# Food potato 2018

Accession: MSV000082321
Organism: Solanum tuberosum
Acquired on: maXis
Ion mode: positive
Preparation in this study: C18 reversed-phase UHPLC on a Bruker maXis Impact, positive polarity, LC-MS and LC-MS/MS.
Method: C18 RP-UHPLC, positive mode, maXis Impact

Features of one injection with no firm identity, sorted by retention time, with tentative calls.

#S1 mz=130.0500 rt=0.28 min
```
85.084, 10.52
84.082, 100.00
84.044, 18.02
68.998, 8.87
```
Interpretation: The ion is C5H8NO3+. Much of the strong signal is not assigned to this ion.

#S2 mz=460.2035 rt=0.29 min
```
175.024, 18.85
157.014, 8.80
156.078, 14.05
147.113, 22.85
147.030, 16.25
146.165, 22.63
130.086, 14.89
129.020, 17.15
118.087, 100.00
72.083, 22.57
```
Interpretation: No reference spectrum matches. No formula scored well. Fragments with one fitting formula: 146.165 C7H20N3+, 118.087 C5H12NO2+.

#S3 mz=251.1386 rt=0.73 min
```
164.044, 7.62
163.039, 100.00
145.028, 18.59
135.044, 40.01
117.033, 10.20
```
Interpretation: [M+H]+ of C13H18N2O3, probably Caffeoyl putrescin, NCCCCNC(=O)C=Cc1ccc(O)c(O)c1. Class: Cinnamic acids and derivatives. Confidence 0.88.
Fragment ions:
- 163.039 C9H7O3+ caffeoyl acylium
- 135.044 C8H7O2+ (piece *C=Cc1ccc(O)c(O)c1)
- 117.033 C8H5O+
Candidates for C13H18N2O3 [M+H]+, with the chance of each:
- Caffeoyl putrescin, NCCCCNC(=O)C=Cc1ccc(O)c(O)c1: 0.88
- other: 0.12

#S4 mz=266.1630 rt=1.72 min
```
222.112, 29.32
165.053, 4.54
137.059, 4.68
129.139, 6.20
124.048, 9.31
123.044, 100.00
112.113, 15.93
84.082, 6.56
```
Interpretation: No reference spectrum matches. No formula scored well. Fragments with one fitting formula: 129.139 C7H17N2+, 112.113 C7H14N+, 84.082 C5H10N+.

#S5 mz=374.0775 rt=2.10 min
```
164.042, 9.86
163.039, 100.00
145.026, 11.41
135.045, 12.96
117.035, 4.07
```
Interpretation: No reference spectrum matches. Formula candidates: C20H12N3O5+, score 0.15.

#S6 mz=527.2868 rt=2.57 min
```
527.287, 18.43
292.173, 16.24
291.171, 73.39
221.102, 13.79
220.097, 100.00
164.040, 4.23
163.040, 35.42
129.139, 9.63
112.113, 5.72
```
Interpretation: [M+H]+ of C28H38N4O6; best candidate, uncertain: O=C(C=Cc1ccc(O)c(O)c1)NCCCNCCCCNCCCNC(=O)C=Cc1ccc(O)c(O)c1. Class: Cinnamic acids and derivatives. Confidence 0.64.
Fragment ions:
- 527.287 C28H39N4O6+ precursor
- 220.097 C12H14NO3+
- 163.040 C9H7O3+
- 129.139 C7H17N2+
- 112.113 C7H14N+
Candidates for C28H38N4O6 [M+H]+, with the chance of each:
- O=C(C=Cc1ccc(O)c(O)c1)NCCCNCCCCNCCCNC(=O)C=Cc1ccc(O)c(O)c1: 0.64
- NCCCNCCCCN(CCCNC(=O)C=Cc1ccc(O)c(O)c1)C(=O)C=Cc1ccc(O)c(O)c1: 0.04
- NCCCN(CCCCN(CCCN)C(=O)C=Cc1ccc(O)c(O)c1)C(=O)C=Cc1ccc(O)c(O)c1: 0.04
- other: 0.28

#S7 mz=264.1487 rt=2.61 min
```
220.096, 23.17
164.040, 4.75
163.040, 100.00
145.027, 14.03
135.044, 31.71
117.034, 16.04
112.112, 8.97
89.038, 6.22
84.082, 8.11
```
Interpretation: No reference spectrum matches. No formula scored well. Fragments with one fitting formula: 112.112 C7H14N+, 84.082 C5H10N+.

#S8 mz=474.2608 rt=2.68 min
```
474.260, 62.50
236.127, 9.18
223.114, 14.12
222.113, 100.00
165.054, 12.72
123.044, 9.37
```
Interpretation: [M+H]+ of C25H35N3O6, probably Di-dihydrocaffeoyl spermidine, O=C(CCc1ccc(O)c(O)c1)NCCCCNCCCNC(=O)CCc1ccc(O)c(O)c1. Class: Phenols. Confidence 0.80.
Fragment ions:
- 474.260 C25H36N3O6+ precursor
- 236.127 C13H18NO3+ (piece *CCCCNC(=O)CCc1ccc(O)c(O)c1)
- 222.113 C12H16NO3+ (piece *CCCNC(=O)CCc1ccc(O)c(O)c1)
- 165.054 C9H9O3+ (piece *C(=O)CCc1ccc(O)c(O)c1)
- 123.044 C7H7O2+ (piece *Cc1ccc(O)c(O)c1)
Candidates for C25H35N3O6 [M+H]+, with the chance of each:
- Di-dihydrocaffeoyl spermidine, O=C(CCc1ccc(O)c(O)c1)NCCCCNCCCNC(=O)CCc1ccc(O)c(O)c1: 0.80
- NCCCCN(CCCNC(=O)CCc1ccc(O)c(O)c1)C(=O)CCc1ccc(O)c(O)c1: 0.06
- NCCCNCCCCN(C(=O)CCc1ccc(O)c(O)c1)C(=O)CCc1ccc(O)c(O)c1: 0.03
- NCCCN(CCCCNC(=O)CCc1ccc(O)c(O)c1)C(=O)CCc1ccc(O)c(O)c1: 0.03
- other: 0.08

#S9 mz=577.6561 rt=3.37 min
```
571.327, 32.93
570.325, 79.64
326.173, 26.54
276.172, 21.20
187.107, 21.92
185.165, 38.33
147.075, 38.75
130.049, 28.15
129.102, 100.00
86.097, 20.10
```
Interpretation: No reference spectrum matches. No formula scored well. Fragments with one fitting formula: 86.097 C5H12N+. Often a marker: 86.097 (leucine or isoleucine immonium); isomers are possible.

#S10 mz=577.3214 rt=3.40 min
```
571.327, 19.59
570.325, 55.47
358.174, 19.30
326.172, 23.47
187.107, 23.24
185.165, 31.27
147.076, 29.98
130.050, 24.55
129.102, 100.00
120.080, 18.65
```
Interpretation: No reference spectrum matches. No formula scored well. Fragments with one fitting formula: 120.080 C8H10N+. Often a marker: 120.080 (phenylalanine immonium); isomers are possible.

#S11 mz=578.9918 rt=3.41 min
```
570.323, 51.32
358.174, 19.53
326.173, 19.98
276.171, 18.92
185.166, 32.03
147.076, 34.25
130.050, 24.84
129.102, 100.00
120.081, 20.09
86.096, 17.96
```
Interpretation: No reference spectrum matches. No formula scored well. Fragments with one fitting formula: 120.081 C8H10N+, 86.096 C5H12N+. Often a marker: 120.081 (phenylalanine immonium), 86.096 (leucine or isoleucine immonium); isomers are possible.

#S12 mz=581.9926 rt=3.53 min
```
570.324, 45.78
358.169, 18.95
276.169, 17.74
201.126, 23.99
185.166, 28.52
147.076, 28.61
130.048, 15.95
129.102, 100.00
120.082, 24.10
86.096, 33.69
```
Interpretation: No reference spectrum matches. No formula scored well. Fragments with one fitting formula: 86.096 C5H12N+. Often a marker: 86.096 (leucine or isoleucine immonium); isomers are possible.

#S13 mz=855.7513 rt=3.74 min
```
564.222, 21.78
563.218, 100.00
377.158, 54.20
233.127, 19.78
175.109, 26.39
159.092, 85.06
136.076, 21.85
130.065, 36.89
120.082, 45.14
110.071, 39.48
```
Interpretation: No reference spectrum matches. No formula scored well. Fragments with one fitting formula: 130.065 C9H8N+. Often a marker: 130.065 (indole methylene); isomers are possible.

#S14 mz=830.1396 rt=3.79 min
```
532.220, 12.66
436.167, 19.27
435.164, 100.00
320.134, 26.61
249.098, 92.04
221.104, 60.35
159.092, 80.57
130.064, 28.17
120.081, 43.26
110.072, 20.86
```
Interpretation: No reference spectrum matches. No formula scored well. Fragments with one fitting formula: 120.081 C8H10N+. Often a marker: 120.081 (phenylalanine immonium); isomers are possible.

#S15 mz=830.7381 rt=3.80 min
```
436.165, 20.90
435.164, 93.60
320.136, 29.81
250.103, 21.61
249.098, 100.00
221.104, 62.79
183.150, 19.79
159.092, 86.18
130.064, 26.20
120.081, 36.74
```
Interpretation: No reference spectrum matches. No formula scored well. Fragments with one fitting formula: 120.081 C8H10N+. Often a marker: 120.081 (phenylalanine immonium); isomers are possible.

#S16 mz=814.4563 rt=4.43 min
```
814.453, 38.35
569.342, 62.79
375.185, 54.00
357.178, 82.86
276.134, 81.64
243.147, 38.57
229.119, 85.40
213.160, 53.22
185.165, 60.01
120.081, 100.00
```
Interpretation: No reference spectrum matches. No formula scored well. Fragments with one fitting formula: 120.081 C8H10N+. Often a marker: 120.081 (phenylalanine immonium); isomers are possible.

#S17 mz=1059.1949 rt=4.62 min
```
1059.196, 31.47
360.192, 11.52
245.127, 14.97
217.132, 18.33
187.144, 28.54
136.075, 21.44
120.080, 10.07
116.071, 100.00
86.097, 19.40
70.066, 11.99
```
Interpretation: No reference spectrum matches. No formula scored well. Fragments with one fitting formula: 116.071 C5H10NO2+, 86.097 C5H12N+, 70.066 C4H8N+. Often a marker: 86.097 (leucine or isoleucine immonium); isomers are possible.

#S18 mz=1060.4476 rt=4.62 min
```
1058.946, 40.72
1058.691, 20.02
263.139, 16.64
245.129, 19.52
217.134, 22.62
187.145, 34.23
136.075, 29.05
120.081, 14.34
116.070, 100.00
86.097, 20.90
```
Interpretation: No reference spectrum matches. No formula scored well. Fragments with one fitting formula: 120.081 C8H10N+, 116.070 C5H10NO2+, 86.097 C5H12N+. Often a marker: 86.097 (leucine or isoleucine immonium); isomers are possible.

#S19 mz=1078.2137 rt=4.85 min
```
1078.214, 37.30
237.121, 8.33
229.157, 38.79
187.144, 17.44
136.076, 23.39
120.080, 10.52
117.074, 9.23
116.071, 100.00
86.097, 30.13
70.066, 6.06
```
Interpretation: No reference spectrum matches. No formula scored well. Fragments with one fitting formula: 116.071 C5H10NO2+, 86.097 C5H12N+, 70.066 C4H8N+. Often a marker: 86.097 (leucine or isoleucine immonium); isomers are possible.

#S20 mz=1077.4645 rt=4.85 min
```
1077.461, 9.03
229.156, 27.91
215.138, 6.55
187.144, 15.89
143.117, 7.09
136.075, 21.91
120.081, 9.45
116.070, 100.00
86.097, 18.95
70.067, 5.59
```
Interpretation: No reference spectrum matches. No formula scored well. Fragments with one fitting formula: 120.081 C8H10N+, 116.070 C5H10NO2+, 86.097 C5H12N+. Often a marker: 86.097 (leucine or isoleucine immonium); isomers are possible.

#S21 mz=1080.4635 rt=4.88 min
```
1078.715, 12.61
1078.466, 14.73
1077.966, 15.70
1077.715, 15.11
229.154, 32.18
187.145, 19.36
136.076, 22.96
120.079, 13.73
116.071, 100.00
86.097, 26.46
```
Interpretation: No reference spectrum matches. No formula scored well. Fragments with one fitting formula: 116.071 C5H10NO2+, 86.097 C5H12N+. Often a marker: 86.097 (leucine or isoleucine immonium); isomers are possible.

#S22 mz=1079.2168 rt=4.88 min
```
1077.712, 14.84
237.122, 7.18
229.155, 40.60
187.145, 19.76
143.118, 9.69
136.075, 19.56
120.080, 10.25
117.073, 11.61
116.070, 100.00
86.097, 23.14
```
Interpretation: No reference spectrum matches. No formula scored well. Fragments with one fitting formula: 116.070 C5H10NO2+, 86.097 C5H12N+. Often a marker: 86.097 (leucine or isoleucine immonium); isomers are possible.

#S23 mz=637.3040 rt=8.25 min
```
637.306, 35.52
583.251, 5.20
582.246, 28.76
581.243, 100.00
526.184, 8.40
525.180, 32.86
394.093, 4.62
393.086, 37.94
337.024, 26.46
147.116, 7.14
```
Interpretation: Tentative composition C33H51O8P2+. Confidence 0.58.
Fragment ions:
- 637.306 C33H51O8P2+ precursor
- 581.243 C29H43O8P2+ (C4H8 lost)
- 525.180 C25H35O8P2+
- 393.086 C15H23O8P2+
- 147.116 C11H15+

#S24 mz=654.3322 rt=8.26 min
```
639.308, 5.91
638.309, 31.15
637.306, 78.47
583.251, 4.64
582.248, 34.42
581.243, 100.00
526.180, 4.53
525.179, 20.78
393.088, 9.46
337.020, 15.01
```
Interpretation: Tentative composition C33H54NO8P2+. The call may need more than this one scan. Confidence 0.58.
Fragment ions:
- 637.306 C33H51O8P2+ (NH3 lost)
- 581.243 C29H43O8P2+ (C4H11N lost)
- 525.179 C25H35O8P2+
Candidates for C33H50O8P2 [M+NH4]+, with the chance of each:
- CC(C)(C)c1ccc(OP2(=O)OCC3(CO2)COP(=O)(Oc2ccc(C(C)(C)C)cc2C(C)(C)C)OC3)c(C(C)(C)C)c1: 0.30
- other: 0.70

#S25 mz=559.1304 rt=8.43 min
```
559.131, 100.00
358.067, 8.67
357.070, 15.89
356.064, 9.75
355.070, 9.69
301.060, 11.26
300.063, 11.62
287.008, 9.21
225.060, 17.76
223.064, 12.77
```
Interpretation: Likely siloxane background ion. A better scan would help confirm this. Confidence 0.93.

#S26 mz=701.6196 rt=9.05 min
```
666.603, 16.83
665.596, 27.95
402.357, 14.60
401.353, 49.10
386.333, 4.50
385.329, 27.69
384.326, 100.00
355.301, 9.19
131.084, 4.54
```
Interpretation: Tentative composition C44H81N2O4+. Class: Fatty Acyls. Confidence 0.67.
Fragment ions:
- 665.596 C44H77N2O2+ (2 H2O lost)
- 401.353 C26H45N2O+
- 384.326 C26H42NO+
- 355.301 C25H39O+
- 131.084 C10H11+
Candidates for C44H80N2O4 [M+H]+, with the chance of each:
- CCCCCCC(O)CCCCCCCCCCC(=O)NCc1cccc(CNC(=O)CCCCCCCCCCC(O)CCCCCC)c1: 0.28
- CCCCCCC(O)CCCCCCCCCCC(=O)NCc1ccc(CNC(=O)CCCCCCCCCCC(O)CCCCCC)cc1: 0.17
- CCCCCCCC(O)CCCCCCCCCC(=O)NCc1cccc(CNC(=O)CCCCCCCCCC(O)CCCCCCC)c1: 0.03
- other: 0.52

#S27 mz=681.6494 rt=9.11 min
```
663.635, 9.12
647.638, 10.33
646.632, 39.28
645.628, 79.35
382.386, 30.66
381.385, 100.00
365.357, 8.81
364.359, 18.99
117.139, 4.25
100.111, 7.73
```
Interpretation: [M+H]+ of C42H84N2O4; a weak lead is CCCCCCC(O)CCCCCCCCCCC(=O)NCCCCCCNC(=O)CCCCCCCCCCC(O)CCCCCC or something close to it. Class: Fatty Acyls. Confidence 0.51.
Fragment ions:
- 663.635 C42H83N2O3+ (H2O lost)
- 645.628 C42H81N2O2+ (2 H2O lost)
- 381.385 C24H49N2O+
- 364.359 C24H46NO+
- 117.139 C6H17N2+
- 100.111 C6H14N+
Candidates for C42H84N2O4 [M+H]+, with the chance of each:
- CCCCCCC(O)CCCCCCCCCCC(=O)NCCCCCCNC(=O)CCCCCCCCCCC(O)CCCCCC: 0.51
- CCCCCCCCC(O)CCCCCCCCC(=O)NCCCCCCNC(=O)CCCCCCCCC(O)CCCCCCCC: 0.04
- other: 0.45

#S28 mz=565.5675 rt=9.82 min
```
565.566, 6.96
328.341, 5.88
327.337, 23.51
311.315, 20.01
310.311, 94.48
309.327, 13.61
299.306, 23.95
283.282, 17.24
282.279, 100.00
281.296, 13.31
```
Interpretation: [M+H]+ of C36H72N2O2; probably N-[2-(hexadecanoylamino)ethyl]octadecanamide, CCCCCCCCCCCCCCCCCC(=O)NCCNC(=O)CCCCCCCCCCCCCCC or a near isomer. Class: Fatty Acyls. Confidence 0.73.
Fragment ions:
- 565.566 C36H73N2O2+ precursor
- 327.337 C20H43N2O+
- 310.311 C20H40NO+
- 309.327 C20H41N2+
- 299.306 C18H39N2O+
- 282.279 C18H36NO+
- 281.296 C18H37N2+
Candidates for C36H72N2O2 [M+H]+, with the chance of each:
- N-[2-(hexadecanoylamino)ethyl]octadecanamide, CCCCCCCCCCCCCCCCCC(=O)NCCNC(=O)CCCCCCCCCCCCCCC: 0.73
- other: 0.27

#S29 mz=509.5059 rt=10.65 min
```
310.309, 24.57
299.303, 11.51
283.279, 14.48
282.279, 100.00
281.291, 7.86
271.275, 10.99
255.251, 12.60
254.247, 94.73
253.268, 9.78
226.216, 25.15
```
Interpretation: [M+H]+ of C32H64N2O2; a weak lead is N-[2-(tetradecanoylamino)ethyl]hexadecanamide, CCCCCCCCCCCCCCCC(=O)NCCNC(=O)CCCCCCCCCCCCC or something close to it. Class: Fatty Acyls. Confidence 0.50.
Fragment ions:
- 310.309 C20H40NO+
- 299.303 C18H39N2O+
- 282.279 C18H36NO+
- 271.275 C16H35N2O+
- 254.247 C16H32NO+
- 226.216 C14H28NO+
Candidates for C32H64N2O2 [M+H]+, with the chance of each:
- N-[2-(tetradecanoylamino)ethyl]hexadecanamide, CCCCCCCCCCCCCCCC(=O)NCCNC(=O)CCCCCCCCCCCCC: 0.50
- other: 0.50

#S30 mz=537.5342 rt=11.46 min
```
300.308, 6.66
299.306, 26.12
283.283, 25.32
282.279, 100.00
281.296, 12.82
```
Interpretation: [M+H]+ of C34H68N2O2; a weak lead is N-[2-(hexadecanoylamino)ethyl]hexadecanamide, CCCCCCCCCCCCCCCC(=O)NCCNC(=O)CCCCCCCCCCCCCCC or something close to it. Class: Fatty Acyls. Confidence 0.68.
Fragment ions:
- 299.306 C18H39N2O+
- 282.279 C18H36NO+
- 281.296 C18H37N2+
Candidates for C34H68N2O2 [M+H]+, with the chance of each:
- N-[2-(hexadecanoylamino)ethyl]hexadecanamide, CCCCCCCCCCCCCCCC(=O)NCCNC(=O)CCCCCCCCCCCCCCC: 0.68
- other: 0.32
